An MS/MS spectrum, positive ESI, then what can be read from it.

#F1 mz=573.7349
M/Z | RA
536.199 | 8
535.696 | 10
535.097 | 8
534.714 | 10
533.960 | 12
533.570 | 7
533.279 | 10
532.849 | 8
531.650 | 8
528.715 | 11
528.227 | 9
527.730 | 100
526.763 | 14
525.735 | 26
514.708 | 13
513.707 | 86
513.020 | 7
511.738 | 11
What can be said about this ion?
Reads as inorganic or metal-containing ion. Confidence 0.65. It comes off at 1127 s.

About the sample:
Organism: Fungi
Acquired on: amaZon X
Preparation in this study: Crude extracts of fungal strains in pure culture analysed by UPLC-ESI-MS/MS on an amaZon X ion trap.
Method: UPLC-ESI-MS/MS, amaZon X
Material: crude extract of pure fungal culture
Setting: root endosphere isolate
Study: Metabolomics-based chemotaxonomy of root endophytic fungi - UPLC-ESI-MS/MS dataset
